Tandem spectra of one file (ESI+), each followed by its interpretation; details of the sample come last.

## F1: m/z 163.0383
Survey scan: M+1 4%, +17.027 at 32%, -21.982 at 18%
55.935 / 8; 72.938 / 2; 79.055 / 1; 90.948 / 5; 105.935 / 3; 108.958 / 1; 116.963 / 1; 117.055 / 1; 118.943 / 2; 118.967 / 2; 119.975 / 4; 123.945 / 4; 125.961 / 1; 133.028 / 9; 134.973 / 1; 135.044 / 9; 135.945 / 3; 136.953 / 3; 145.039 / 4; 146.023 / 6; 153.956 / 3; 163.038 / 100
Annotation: The ion is C9H7O3+. tR 3.2 min. Collision energy 30.

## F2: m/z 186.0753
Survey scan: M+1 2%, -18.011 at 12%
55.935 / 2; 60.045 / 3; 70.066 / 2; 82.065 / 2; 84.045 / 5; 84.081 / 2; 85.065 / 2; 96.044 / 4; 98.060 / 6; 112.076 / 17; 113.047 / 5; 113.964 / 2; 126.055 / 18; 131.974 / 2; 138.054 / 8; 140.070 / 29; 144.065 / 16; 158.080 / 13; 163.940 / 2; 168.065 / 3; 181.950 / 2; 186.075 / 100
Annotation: The ion is C8H12NO4+. A better scan would help confirm this. tR 8.1 min. Collision energy 30.
Peak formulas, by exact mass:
  m/z 60.045 C2H6NO+ (loss of C6H6O3)
  m/z 70.066 C4H8N+ (loss of C4H4O4)
  m/z 82.065 C5H8N+ (loss of C3H4O4)
  m/z 84.045 C4H6NO+ (loss of C4H6O3)
  m/z 84.081 C5H10N+ (loss of C3H2O4)
  m/z 85.065 C5H9O+ (loss of C3H3NO3)
  m/z 96.044 C5H6NO+ (loss of C3H6O3)
  m/z 98.060 C5H8NO+ (loss of C3H4O3)
  m/z 112.076 C6H10NO+ (loss of C2H2O3)
  m/z 126.055 C6H8NO2+ (loss of C2H4O2)
  m/z 138.054 C7H8NO2+ (loss of CH4O2)
  m/z 140.070 C7H10NO2+ (loss of CH2O2)
  m/z 144.065 C6H10NO3+ (loss of C2H2O)
  m/z 158.080 C7H12NO3+ (loss of CO)
  m/z 168.065 C8H10NO3+ (loss of H2O)
  m/z 186.075 precursor

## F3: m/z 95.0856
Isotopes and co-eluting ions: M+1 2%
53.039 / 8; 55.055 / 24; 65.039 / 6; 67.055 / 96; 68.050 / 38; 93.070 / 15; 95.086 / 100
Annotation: Neutral losses: C2H4 to 67.055. Fragments with one fitting formula: 93.070 C7H9+, 65.039 C5H5+. Formula: undetermined. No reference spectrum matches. tR 5.8 min. Collision energy 30.

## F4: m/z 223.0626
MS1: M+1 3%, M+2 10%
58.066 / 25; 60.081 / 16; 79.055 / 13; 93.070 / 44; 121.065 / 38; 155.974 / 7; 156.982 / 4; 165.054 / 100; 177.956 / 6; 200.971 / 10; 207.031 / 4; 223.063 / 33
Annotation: Fragments with one fitting formula: 121.065 C8H9O+, 93.070 C7H9+, 79.055 C6H7+. Formula: undetermined. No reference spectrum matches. tR 4.9 min. Collision energy 30.

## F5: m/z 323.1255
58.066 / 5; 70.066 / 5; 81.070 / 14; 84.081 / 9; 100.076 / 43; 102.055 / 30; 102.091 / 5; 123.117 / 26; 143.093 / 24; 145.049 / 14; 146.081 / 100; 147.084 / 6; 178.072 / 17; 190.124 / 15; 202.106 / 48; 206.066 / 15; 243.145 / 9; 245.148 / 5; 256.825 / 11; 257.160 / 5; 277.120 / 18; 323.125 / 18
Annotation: Ion formula probably C12H23N2O6S+. The spectrum may be mixed. tR 8.2 min. Collision energy 30.
Peak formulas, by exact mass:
  m/z 58.066 C3H8N+
  m/z 70.066 C4H8N+
  m/z 81.070 C6H9+
  m/z 84.081 C5H10N+
  m/z 100.076 C5H10NO+
  m/z 102.055 C4H8NO2+
  m/z 102.091 C5H12NO+
  m/z 123.117 C9H15+
  m/z 145.049 C6H9O4+ (loss of C6H14N2O2S)
  m/z 146.081 C6H12NO3+ (loss of C6H11NO3S)
  m/z 178.072 C6H12NO5+ (loss of C6H11NOS)
  m/z 202.106 C9H16NO4+ (loss of C3H7NO2S)
  m/z 206.066 C7H12NO6+ (loss of C5H11NS)
  m/z 277.120 C11H21N2O4S+ (loss of CH2O2)
  m/z 323.125 precursor

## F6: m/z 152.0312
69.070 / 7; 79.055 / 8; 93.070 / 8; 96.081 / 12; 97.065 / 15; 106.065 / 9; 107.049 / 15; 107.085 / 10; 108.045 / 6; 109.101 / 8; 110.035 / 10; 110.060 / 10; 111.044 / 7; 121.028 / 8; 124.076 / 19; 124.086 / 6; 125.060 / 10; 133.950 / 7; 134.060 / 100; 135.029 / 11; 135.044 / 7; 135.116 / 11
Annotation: Ion formula probably C5H7NNaO3+. Another ion of the same compound would help confirm this. The spectrum may be mixed. tR 3.0 min. Collision energy 30.

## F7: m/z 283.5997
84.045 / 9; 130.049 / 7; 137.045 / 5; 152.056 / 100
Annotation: Formula: undetermined. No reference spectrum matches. The spectrum may be mixed. tR 8.1 min. Collision energy 30.

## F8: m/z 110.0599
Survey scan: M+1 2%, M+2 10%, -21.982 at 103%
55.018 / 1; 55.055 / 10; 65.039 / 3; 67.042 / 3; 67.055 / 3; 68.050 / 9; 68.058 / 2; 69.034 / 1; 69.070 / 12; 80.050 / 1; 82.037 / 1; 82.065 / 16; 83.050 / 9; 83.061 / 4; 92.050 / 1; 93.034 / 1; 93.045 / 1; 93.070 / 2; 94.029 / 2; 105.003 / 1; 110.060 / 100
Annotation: C6H8NO+; most likely C6H7NO as [M+H]+. No structure assigned. tR 5.5 min. Collision energy 30.
Peak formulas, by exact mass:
  m/z 55.018 C3H3O+ (loss of C3H5N)
  m/z 55.055 C4H7+ (loss of C2HNO)
  m/z 65.039 C5H5+ (loss of CH3NO)
  m/z 67.055 C5H7+ (loss of HNCO)
  m/z 68.050 C4H6N+ (loss of C2H2O)
  m/z 69.034 C4H5O+ (loss of C2H3N)
  m/z 80.050 C5H6N+ (loss of CH2O)
  m/z 82.065 C5H8N+ (loss of CO)
  m/z 83.050 C5H7O+ (loss of HCN)
  m/z 92.050 C6H6N+ (loss of H2O)
  m/z 93.034 C6H5O+ (loss of NH3)
  m/z 94.029 C5H4NO+ (loss of CH4)
  m/z 110.060 precursor

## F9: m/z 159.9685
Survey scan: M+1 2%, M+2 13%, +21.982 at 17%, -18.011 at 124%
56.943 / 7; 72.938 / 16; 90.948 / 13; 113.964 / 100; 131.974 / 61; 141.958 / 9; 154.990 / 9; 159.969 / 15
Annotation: Reads as inorganic or metal-containing ion. tR 5.0 min. Collision energy 30.

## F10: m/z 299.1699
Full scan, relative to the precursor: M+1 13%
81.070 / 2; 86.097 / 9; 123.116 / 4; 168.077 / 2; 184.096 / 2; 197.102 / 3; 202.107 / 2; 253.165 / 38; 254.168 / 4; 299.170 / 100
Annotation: Ion formula probably C13H23N4O4+. tR 8.4 min. Collision energy 30.
Peak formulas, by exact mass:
  m/z 81.070 C6H9+
  m/z 86.097 C5H12N+
  m/z 123.116 C9H15+ (loss of C4H8N4O4)
  m/z 168.077 C7H10N3O2+ (loss of C6H13NO2)
  m/z 184.096 C9H14NO3+ (loss of C4H9N3O)
  m/z 197.102 C8H13N4O2+ (loss of C5H10O2)
  m/z 202.107 C9H16NO4+ (loss of C4H7N3)
  m/z 253.165 C12H21N4O2+ (loss of CH2O2)
  m/z 299.170 precursor

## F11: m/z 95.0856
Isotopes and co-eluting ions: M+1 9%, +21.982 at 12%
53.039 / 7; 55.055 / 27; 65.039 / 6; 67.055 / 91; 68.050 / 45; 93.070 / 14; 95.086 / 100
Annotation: Neutral losses: C2H4 to 67.055. Fragments with one fitting formula: 93.070 C7H9+, 67.055 C5H7+, 65.039 C5H5+. Formula: undetermined. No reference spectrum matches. tR 5.2 min. Collision energy 30.

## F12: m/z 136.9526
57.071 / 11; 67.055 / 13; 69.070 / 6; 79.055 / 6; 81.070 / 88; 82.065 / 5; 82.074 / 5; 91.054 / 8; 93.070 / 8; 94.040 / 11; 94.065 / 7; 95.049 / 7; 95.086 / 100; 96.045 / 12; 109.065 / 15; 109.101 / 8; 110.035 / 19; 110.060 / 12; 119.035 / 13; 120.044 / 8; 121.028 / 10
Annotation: Formula: undetermined. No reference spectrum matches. The spectrum may be mixed. tR 5.0 min. Collision energy 30.

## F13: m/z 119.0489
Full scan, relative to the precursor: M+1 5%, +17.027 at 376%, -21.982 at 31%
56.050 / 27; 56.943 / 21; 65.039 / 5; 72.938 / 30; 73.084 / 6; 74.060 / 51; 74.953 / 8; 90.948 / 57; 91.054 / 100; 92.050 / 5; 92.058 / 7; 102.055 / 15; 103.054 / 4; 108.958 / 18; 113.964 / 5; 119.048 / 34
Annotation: Ion formula probably C8H7O+. Possibly formed in the source. tR 3.5 min. Collision energy 30.

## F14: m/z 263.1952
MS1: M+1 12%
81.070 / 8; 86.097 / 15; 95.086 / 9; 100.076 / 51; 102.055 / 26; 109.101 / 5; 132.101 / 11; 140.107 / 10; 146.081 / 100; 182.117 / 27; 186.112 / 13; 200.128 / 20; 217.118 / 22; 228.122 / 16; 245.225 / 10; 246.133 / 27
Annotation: Ion formula probably C12H27N2O4+. Likely class: Carboxylic acids and derivatives. tR 3.8 min. Collision energy 30.
Ranked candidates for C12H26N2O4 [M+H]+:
  1,4,10,13-Tetraoxa-7,16-diazacyclooctadecane, C1COCCOCCNCCOCCOCCN1: 0.11
  something else: 0.89
Peak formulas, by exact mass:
  m/z 81.070 C6H9+ (loss of C6H18N2O4)
  m/z 86.097 C5H12N+ (loss of C7H15NO4)
  m/z 95.086 C7H11+ (loss of C5H16N2O4)
  m/z 100.076 C5H10NO+ (loss of C7H17NO3)
  m/z 102.055 C4H8NO2+ (loss of C8H19NO2)
  m/z 109.101 C8H13+ (loss of C4H14N2O4)
  m/z 132.101 C6H14NO2+ (loss of C6H13NO2)
  m/z 140.107 C8H14NO+ (loss of C4H13NO3)
  m/z 146.081 C6H12NO3+ (loss of C6H15NO)
  m/z 182.117 C10H16NO2+ (loss of C2H11NO2)
  m/z 186.112 C9H16NO3+ (loss of C3H11NO)
  m/z 200.128 C10H18NO3+ (loss of C2H9NO)

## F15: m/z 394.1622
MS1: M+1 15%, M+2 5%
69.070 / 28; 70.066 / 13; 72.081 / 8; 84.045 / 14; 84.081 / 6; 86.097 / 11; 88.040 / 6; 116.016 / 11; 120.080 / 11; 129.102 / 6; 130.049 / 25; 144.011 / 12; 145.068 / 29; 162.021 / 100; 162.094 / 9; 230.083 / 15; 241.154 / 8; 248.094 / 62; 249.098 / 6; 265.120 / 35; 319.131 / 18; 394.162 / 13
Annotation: [M+H]+ of C15H27N3O7S; a weak lead is NC(CCC(=O)NC(CSCCCCCO)C(=O)NCC(=O)O)C(=O)O or something close to it. tR 8.2 min. Collision energy 30.
Ranked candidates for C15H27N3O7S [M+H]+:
  NC(CCC(=O)NC(CSCCCCCO)C(=O)NCC(=O)O)C(=O)O: 0.16
  CC(C)(CCO)SCC(NC(=O)CCC(N)C(=O)O)C(=O)NCC(=O)O: 0.08
  CCCC(O)CSCC(NC(=O)CCC(N)C(=O)O)C(=O)NCC(=O)O: 0.04
  something else: 0.72
Peak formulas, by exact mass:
  m/z 69.070 C5H9+
  m/z 70.066 C4H8N+
  m/z 72.081 C4H10N+
  m/z 84.045 C4H6NO+
  m/z 84.081 C5H10N+
  m/z 86.097 C5H12N+
  m/z 88.040 C3H6NO2+
  m/z 116.016 C4H6NOS+
  m/z 120.080 C8H10N+
  m/z 129.102 C6H13N2O+
  m/z 130.049 C5H8NO3+
  m/z 144.011 C5H6NO2S+
  m/z 145.068 C7H13OS+
  m/z 162.021 C5H8NO3S+
  m/z 162.094 C7H16NOS+
  m/z 230.083 C10H16NO3S+ (loss of C5H12N2O4)
  m/z 241.154 C12H21N2O3+ (loss of C3H7NO4S)
  m/z 248.094 C10H18NO4S+ (loss of C5H10N2O3)
  m/z 265.120 C10H21N2O4S+ (loss of C5H7NO3)
  m/z 319.131 C13H23N2O5S+ (loss of C2H5NO2)
  m/z 394.162 precursor

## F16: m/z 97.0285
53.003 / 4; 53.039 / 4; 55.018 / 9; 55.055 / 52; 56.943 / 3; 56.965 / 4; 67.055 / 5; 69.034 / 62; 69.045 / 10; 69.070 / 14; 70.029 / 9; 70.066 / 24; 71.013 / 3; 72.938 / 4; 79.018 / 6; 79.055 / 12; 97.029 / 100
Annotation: Neutral losses: CO to 69.034. Fragments with one fitting formula: 79.018 C5H3O+, 69.034 C4H5O+. Formula: undetermined. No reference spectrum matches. The spectrum may be mixed. tR 5.5 min. Collision energy 30.

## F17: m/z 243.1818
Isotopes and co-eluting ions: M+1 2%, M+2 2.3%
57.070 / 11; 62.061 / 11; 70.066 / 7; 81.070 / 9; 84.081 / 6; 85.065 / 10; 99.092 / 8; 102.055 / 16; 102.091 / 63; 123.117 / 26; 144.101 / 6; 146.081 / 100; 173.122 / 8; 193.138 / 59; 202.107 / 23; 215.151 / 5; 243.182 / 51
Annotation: Reads as multiply charged ion. Another ion of the same compound would help confirm this. tR 8.0 min. Collision energy 30.

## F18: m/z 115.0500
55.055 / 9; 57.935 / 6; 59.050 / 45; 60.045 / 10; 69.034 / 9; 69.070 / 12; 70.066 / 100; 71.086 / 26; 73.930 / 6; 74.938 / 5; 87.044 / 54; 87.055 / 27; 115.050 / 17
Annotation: C4H7N2O2+; most likely C4H6N2O2 as [M+H]+. No structure assigned. The spectrum may be mixed. tR 6.5 min. Collision energy 30.

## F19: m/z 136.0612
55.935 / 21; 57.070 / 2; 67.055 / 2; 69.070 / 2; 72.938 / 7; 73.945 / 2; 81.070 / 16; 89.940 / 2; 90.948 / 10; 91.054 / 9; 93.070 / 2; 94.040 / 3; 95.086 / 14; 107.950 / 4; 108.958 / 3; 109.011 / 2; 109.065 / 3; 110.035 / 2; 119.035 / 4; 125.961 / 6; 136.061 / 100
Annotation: Ion formula probably C5H6N5+. The spectrum may be mixed. tR 5.3 min. Collision energy 30.

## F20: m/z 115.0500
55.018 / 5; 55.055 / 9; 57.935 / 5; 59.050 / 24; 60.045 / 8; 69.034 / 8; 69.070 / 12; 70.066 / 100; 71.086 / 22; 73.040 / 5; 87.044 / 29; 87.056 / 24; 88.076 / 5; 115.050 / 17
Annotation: C4H7N2O2+; most likely C4H6N2O2 as [M+H]+. No structure assigned. Some main peaks are unassigned, so the spectrum may be mixed. The spectrum may be mixed. tR 4.7 min. Collision energy 30.

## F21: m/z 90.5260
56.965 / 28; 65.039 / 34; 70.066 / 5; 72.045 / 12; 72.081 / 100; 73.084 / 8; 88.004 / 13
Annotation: Formula: undetermined. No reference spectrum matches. The spectrum may be mixed. tR 8.6 min. Collision energy 30.

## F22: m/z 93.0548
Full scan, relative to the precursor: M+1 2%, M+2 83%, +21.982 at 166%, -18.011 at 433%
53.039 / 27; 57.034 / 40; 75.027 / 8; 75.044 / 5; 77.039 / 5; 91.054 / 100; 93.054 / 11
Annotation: Neutral losses: 2 H2O to 57.034. Fragments with one fitting formula: 75.044 C3H7O2+. Formula: undetermined. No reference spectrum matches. tR 4.8 min. Collision energy 30.

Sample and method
Source: Homo sapiens
This injection: treatment: nicotinamide 10 mM for 6 h, then pyruvate deprivation; material: colorectal cancer cells; method: positive mode, HSS T3 reversed phase; strain: RKO; time: 72 h pyruvate deprivation; genotype: wild-type
Study: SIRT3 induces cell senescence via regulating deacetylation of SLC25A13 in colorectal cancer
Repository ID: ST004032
